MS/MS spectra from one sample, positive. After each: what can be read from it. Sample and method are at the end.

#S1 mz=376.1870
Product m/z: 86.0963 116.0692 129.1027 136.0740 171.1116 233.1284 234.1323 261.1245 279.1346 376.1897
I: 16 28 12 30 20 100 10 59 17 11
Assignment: [M+H]+ of C19H25N3O5; a weak lead is Pro-Tyr-Pro, O=C(NC(Cc1ccc(O)cc1)C(=O)N1CCCC1C(=O)O)C1CCCN1 or something close to it. Confidence 0.57. It comes off at 1.0 min.
Candidates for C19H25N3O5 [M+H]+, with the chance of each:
  0.57 Pro-Tyr-Pro, O=C(NC(Cc1ccc(O)cc1)C(=O)N1CCCC1C(=O)O)C1CCCN1
  0.04 Tyr-Pro-Pro, NC(Cc1ccc(O)cc1)C(=O)N1CCCC1C(=O)N1CCCC1C(=O)O
  0.39 other
Peak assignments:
  m/z 86.0963 C5H12N+
  m/z 116.0692 C5H10NO2+
  m/z 129.1027 C6H13N2O+
  m/z 136.0740 C8H10NO+
  m/z 171.1116 C8H15N2O2+
  m/z 233.1284 C13H17N2O2+
  m/z 261.1245 C14H17N2O3+
  m/z 279.1346 C14H19N2O4+ (C5H7NO lost)
  m/z 376.1897 precursor

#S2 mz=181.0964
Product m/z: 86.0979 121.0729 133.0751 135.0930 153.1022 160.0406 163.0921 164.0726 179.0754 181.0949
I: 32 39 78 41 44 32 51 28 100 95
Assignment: Ion formula probably C9H13N2O2+. Some main peaks are unassigned, so the spectrum may be mixed. It comes off at 1.1 min.

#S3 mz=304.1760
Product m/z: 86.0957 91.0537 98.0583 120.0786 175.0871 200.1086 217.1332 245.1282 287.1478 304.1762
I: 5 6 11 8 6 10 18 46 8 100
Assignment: Likely N=C(N)NCCCC1NC(=O)C(Cc2ccccc2)NC1=O or a close isomer (C15H21N5O2, [M+H]+). Likely class: Carboxylic acids and derivatives. Confidence 0.72. It comes off at 0.8 min.
Candidates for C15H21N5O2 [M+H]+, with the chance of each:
  0.72 N=C(N)NCCCC1NC(=O)C(Cc2ccccc2)NC1=O
  0.28 other
Peak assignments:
  m/z 86.0957 C5H12N+
  m/z 91.0537 C7H7+
  m/z 175.0871 C10H11N2O+
  m/z 217.1332 C13H17N2O+ (C2H5N3O lost)
  m/z 245.1282 C14H17N2O2+ (CH5N3 lost)
  m/z 287.1478 C15H19N4O2+ (NH3 lost)
  m/z 304.1762 precursor

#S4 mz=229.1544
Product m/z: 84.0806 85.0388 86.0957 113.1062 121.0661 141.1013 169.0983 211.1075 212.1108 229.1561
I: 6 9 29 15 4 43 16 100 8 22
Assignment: Composition C11H21N2O3+; not identified further. Likely class: Carboxylic acids and derivatives. Confidence 0.98. It comes off at 0.6 min.
Peak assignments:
  m/z 84.0806 C5H10N+
  m/z 85.0388 C3H5N2O+
  m/z 86.0957 C5H12N+
  m/z 113.1062 C6H13N2+
  m/z 121.0661 C8H9O+
  m/z 141.1013 C7H13N2O+ (C4H8O2 lost)
  m/z 169.0983 C8H13N2O2+ (C3H8O lost)
  m/z 229.1561 precursor

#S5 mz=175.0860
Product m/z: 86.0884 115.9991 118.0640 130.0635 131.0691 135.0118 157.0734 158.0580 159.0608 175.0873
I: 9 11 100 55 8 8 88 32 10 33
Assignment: Ion C10H11N2O+, likely [M+H]+ of C10H10N2O; structure open. A better scan would help confirm this. Confidence 0.92. It comes off at 0.8 min.
Candidates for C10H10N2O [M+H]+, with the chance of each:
  0.31 2-amino-1-(1H-indol-3-yl)ethanone, NCC(=O)c1c[nH]c2ccccc12
  0.69 other
Peak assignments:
  m/z 118.0640 C8H8N+ (C2H3NO lost)
  m/z 130.0635 C9H8N+ (CH3NO lost)
  m/z 158.0580 C10H8NO+ (NH3 lost)
  m/z 175.0873 precursor

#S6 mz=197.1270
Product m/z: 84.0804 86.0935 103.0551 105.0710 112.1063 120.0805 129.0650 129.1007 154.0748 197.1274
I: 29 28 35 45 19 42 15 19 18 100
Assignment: Ion C10H17N2O2+, likely [M+H]+ of C10H16N2O2; structure open. A better scan would help confirm this. Confidence 0.70. It comes off at 1.0 min.
Peak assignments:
  m/z 84.0804 C5H10N+
  m/z 103.0551 C8H7+ (C2H10N2O2 lost)
  m/z 105.0710 C8H9+ (C2H8N2O2 lost)
  m/z 120.0805 C8H10N+ (C2H7NO2 lost)
  m/z 129.0650 C5H9N2O2+ (C5H8 lost)
  m/z 129.1007 C6H13N2O+ (C4H4O lost)
  m/z 197.1274 precursor

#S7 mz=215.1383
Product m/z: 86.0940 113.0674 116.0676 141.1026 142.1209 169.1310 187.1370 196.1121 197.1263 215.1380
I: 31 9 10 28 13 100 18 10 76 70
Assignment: Composition C10H19N2O3+; not identified further. A better scan would help confirm this. It comes off at 0.7 min.

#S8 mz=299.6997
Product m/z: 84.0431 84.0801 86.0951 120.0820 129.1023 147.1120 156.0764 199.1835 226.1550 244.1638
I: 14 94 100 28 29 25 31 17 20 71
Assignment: Fragments with one fitting formula: 86.0951 C5H12N+, 84.0801 C5H10N+. It comes off at 1.0 min.

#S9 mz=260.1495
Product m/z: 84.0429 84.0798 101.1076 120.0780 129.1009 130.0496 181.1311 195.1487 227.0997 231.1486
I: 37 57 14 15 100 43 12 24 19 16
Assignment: Ion formula probably C12H22NO5+. This spectrum alone may not be enough to confirm it. It comes off at 0.8 min.

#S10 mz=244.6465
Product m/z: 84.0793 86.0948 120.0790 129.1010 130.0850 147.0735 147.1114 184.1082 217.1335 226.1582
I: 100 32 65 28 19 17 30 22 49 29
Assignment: No annotation. It comes off at 0.9 min.

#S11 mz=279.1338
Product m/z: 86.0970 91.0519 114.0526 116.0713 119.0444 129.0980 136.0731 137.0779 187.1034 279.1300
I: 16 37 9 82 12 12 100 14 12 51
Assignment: [M+H]+ of C14H18N2O4; a weak lead is tyrosyl-proline, NC(Cc1ccc(O)cc1)C(=O)N1CCCC1C(=O)O or something close to it. Likely class: Carboxylic acids and derivatives. Confidence 0.58. It comes off at 0.7 min.
Candidates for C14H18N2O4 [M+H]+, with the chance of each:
  0.41 tyrosyl-proline, NC(Cc1ccc(O)cc1)C(=O)N1CCCC1C(=O)O
  0.59 other
Peak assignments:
  m/z 86.0970 C5H12N+
  m/z 116.0713 C5H10NO2+
  m/z 119.0444 C3H7N2O3+
  m/z 279.1300 precursor

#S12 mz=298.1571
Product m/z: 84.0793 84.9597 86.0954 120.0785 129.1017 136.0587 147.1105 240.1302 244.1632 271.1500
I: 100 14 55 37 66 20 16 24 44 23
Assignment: Fragments with one fitting formula: 86.0954 C5H12N+, 84.0793 C5H10N+. It comes off at 1.0 min.

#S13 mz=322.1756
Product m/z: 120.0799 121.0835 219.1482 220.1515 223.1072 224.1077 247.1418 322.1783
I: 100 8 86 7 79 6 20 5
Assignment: Likely Val-Phe-Gly, CC(C)C(N)C(=O)NC(Cc1ccccc1)C(=O)NCC(=O)O or a close isomer (C16H23N3O4, [M+H]+). Likely class: Polypeptides. Confidence 0.79. It comes off at 1.2 min.
Candidates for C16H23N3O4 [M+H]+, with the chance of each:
  0.79 Val-Phe-Gly, CC(C)C(N)C(=O)NC(Cc1ccccc1)C(=O)NCC(=O)O
  0.21 other
Peak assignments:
  m/z 120.0799 C8H10N+
  m/z 219.1482 C13H19N2O+
  m/z 223.1072 C11H15N2O3+ (C5H9NO lost)
  m/z 247.1418 C14H19N2O2+ (C2H5NO2 lost)
  m/z 322.1783 precursor

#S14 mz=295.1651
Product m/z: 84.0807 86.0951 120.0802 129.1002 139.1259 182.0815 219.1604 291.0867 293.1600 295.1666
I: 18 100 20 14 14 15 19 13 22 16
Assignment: [M+H]+ of C15H22N2O4; a weak lead is H-Leu-Tyr-OH, CC(C)CC(N)C(=O)NC(Cc1ccc(O)cc1)C(=O)O or something close to it. Likely class: Carboxylic acids and derivatives. Confidence 0.58. It comes off at 1.0 min.
Candidates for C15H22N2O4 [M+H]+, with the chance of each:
  0.21 H-Leu-Tyr-OH, CC(C)CC(N)C(=O)NC(Cc1ccc(O)cc1)C(=O)O
  0.04 Ile-Tyr, CCC(C)C(N)C(=O)NC(Cc1ccc(O)cc1)C(=O)O
  0.75 other
Peak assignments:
  m/z 84.0807 C5H10N+
  m/z 86.0951 C5H12N+
  m/z 120.0802 C8H10N+
  m/z 182.0815 C9H12NO3+

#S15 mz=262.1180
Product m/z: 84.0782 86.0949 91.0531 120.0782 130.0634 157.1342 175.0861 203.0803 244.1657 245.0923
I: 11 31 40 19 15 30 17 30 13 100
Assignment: [M+H]+ of C13H15N3O3; a weak lead is Glycyl-tryptophan, NCC(=O)NC(Cc1c[nH]c2ccccc12)C(=O)O or something close to it. Confidence 0.50. It comes off at 1.1 min.
Candidates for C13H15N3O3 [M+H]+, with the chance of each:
  0.25 Glycyl-tryptophan, NCC(=O)NC(Cc1c[nH]c2ccccc12)C(=O)O
  0.06 Trp-gly, NC(Cc1c[nH]c2ccccc12)C(=O)NCC(=O)O
  0.69 other
Peak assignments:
  m/z 86.0949 C5H12N+
  m/z 91.0531 C7H7+
  m/z 130.0634 C9H8N+
  m/z 175.0861 C10H11N2O+ (C3H5NO2 lost)
  m/z 203.0803 C11H11N2O2+ (C2H5NO lost)
  m/z 245.0923 C13H13N2O3+ (NH3 lost)

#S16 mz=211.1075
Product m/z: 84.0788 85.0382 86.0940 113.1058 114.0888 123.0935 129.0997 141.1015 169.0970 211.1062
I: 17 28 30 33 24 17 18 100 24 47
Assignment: Ion formula probably C10H15N2O3+. May be an in-source fragment. Confidence 0.60. It comes off at 0.7 min.
Peak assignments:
  m/z 85.0382 C3H5N2O+
  m/z 113.1058 C6H13N2+ (C4H2O3 lost)
  m/z 141.1015 C7H13N2O+ (C3H2O2 lost)
  m/z 169.0970 C8H13N2O2+ (C2H2O lost)
  m/z 211.1062 precursor

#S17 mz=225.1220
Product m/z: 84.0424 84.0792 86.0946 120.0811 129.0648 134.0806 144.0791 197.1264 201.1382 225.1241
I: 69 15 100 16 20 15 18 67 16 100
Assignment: Composition C11H17N2O3+; not identified further. A better scan would help confirm this. Confidence 0.95. It comes off at 1.0 min.
Candidates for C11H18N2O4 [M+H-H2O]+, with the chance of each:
  0.15 Pyroglutamylleucine, CC(C)CC(NC(=O)C1CCC(=O)N1)C(=O)O
  0.05 CC(C)CC1NC(=O)C(CCC(=O)O)NC1=O
  0.04 3-(5-butan-2-yl-3,6-dioxopiperazin-2-yl)propanoic acid, CCC(C)C1NC(=O)C(CCC(=O)O)NC1=O
  0.76 other
Peak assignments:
  m/z 84.0792 C5H10N+
  m/z 86.0946 C5H12N+
  m/z 120.0811 C8H10N+
  m/z 129.0648 C5H9N2O2+ (C6H8O lost)
  m/z 134.0806 C5H12NO3+ (C6H5N lost)
  m/z 144.0791 C10H10N+ (CH7NO3 lost)
  m/z 197.1264 C10H17N2O2+ (CO lost)
  m/z 225.1241 precursor

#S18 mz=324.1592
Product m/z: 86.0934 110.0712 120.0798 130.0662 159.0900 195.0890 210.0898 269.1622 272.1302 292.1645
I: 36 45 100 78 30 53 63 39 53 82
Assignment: Unknown. It comes off at 0.9 min.

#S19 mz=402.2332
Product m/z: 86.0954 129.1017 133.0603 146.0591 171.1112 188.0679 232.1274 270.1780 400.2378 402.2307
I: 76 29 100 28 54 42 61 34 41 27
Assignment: Ion C17H32N5O6+, likely [M+H]+ of C17H31N5O6; structure open. A better scan would help confirm this. Confidence 0.93. It comes off at 0.9 min.
Peak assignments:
  m/z 86.0954 C5H12N+
  m/z 129.1017 C6H13N2O+
  m/z 133.0603 C4H9N2O3+
  m/z 146.0591 C9H8NO+
  m/z 232.1274 C9H18N3O4+
  m/z 402.2307 precursor

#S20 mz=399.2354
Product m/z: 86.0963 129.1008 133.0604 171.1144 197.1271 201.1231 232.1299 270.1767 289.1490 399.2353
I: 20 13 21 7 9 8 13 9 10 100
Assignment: Ion formula probably C17H31N6O5+. Confidence 0.62. It comes off at 1.0 min.
Peak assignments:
  m/z 86.0963 C5H12N+
  m/z 133.0604 C4H9N2O3+
  m/z 197.1271 C10H17N2O2+
  m/z 201.1231 C9H17N2O3+
  m/z 232.1299 C9H18N3O4+
  m/z 270.1767 C8H24N5O5+
  m/z 289.1490 C11H21N4O5+
  m/z 399.2353 precursor

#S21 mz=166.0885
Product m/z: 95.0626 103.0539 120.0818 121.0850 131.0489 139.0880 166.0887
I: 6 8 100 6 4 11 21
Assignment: Tentatively Phenylalanine, NC(Cc1ccccc1)C(=O)O (C9H11NO2, [M+H]+). Likely class: Carboxylic acids and derivatives. Confidence 0.67. It comes off at 0.6 min.
Candidates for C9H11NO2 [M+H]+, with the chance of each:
  0.67 Phenylalanine, NC(Cc1ccccc1)C(=O)O
  0.33 other
Peak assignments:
  m/z 103.0539 C8H7+ (CH5NO2 lost)
  m/z 120.0818 C8H10N+ (CH2O2 lost)
  m/z 131.0489 C9H7O+ (H2O + NH3 lost)

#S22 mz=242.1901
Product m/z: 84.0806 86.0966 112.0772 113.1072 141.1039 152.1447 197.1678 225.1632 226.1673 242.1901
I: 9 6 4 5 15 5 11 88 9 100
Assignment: Ranked ion formulas (unconfirmed): C17H24N+, score 0.86. If right, neutral C17H23N, [M+H]+. If C17H24N+: fragment formulas: 225.1632 C17H21+, 86.0966 C5H12N+, 84.0806 C5H10N+. Losses from the precursor: NH3 to 225.1632. It comes off at 0.6 min.

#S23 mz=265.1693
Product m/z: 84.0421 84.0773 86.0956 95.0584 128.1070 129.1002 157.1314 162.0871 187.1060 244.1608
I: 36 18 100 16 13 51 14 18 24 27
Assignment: Fragments with one fitting formula: 86.0956 C5H12N+. It comes off at 0.9 min.

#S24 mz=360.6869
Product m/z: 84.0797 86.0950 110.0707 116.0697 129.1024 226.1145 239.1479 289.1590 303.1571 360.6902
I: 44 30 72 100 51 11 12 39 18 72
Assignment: Fragments with one fitting formula: 116.0697 C5H10NO2+, 86.0950 C5H12N+, 84.0797 C5H10N+. It comes off at 1.1 min.

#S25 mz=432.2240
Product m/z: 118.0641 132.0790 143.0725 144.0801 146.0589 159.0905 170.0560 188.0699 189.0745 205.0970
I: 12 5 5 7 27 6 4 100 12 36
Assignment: [M+H]+ of C21H29N5O5; a weak lead is CC(C)CC(NC(=O)C(N)CC(N)=O)C(=O)NC(Cc1c[nH]c2ccccc12)C(=O)O or something close to it. Likely class: Polypeptides. Confidence 0.52. It comes off at 0.9 min.
Candidates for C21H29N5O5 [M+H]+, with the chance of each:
  0.23 CC(C)CC(NC(=O)C(N)CC(N)=O)C(=O)NC(Cc1c[nH]c2ccccc12)C(=O)O
  0.07 CCC(C)C(NC(=O)C(N)CC(N)=O)C(=O)NC(Cc1c[nH]c2ccccc12)C(=O)O
  0.70 other
Peak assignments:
  m/z 118.0641 C8H8N+
  m/z 132.0790 C9H10N+
  m/z 144.0801 C10H10N+
  m/z 146.0589 C9H8NO+
  m/z 159.0905 C10H11N2+
  m/z 188.0699 C11H10NO2+
  m/z 205.0970 C11H13N2O2+

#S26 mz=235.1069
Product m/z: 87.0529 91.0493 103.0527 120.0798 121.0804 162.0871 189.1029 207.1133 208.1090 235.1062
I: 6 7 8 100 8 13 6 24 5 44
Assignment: [M+H]+ of C12H14N2O3; a weak lead is CYCLO(-PHE-SER), O=C1NC(Cc2ccccc2)C(=O)NC1CO or something close to it. Likely class: Carboxylic acids and derivatives. Confidence 0.70. It comes off at 1.0 min.
Candidates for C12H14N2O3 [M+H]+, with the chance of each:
  0.70 CYCLO(-PHE-SER), O=C1NC(Cc2ccccc2)C(=O)NC1CO
  0.30 other
Peak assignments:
  m/z 91.0493 C2H7N2O2+
  m/z 103.0527 C8H7+
  m/z 120.0798 C8H10N+
  m/z 189.1029 C11H13N2O+ (CH2O2 lost)
  m/z 207.1133 C11H15N2O2+ (CO lost)
  m/z 235.1062 precursor

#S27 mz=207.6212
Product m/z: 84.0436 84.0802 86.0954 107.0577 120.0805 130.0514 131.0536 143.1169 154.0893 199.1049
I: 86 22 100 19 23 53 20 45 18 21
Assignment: No annotation. It comes off at 1.1 min.

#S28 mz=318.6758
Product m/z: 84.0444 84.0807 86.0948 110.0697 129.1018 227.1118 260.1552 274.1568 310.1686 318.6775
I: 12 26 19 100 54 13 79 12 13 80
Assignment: Fragments with one fitting formula: 86.0948 C5H12N+, 84.0807 C5H10N+, 84.0444 C4H6NO+. It comes off at 0.8 min.

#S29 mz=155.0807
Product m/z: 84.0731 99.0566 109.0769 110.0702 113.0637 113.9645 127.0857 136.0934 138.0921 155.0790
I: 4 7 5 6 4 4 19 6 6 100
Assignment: Losses from the precursor: CO to 127.0857. Fragments with one fitting formula: 109.0769 C6H9N2+, 99.0566 C4H7N2O+. It comes off at 1.0 min.

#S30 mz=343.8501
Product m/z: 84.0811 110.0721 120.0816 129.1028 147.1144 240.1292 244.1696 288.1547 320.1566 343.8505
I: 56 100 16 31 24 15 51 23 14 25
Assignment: Fragments with one fitting formula: 84.0811 C5H10N+. It comes off at 0.6 min.

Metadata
Sample origin: Escherichia coli
Acquired on: maXis 4G
Material: culture supernatant
Medium: tryptic soy broth
Extract: solid-phase extraction, methanol eluate
Title: AMG Bloom Attack
Tags: bacteria, cultures, bloom
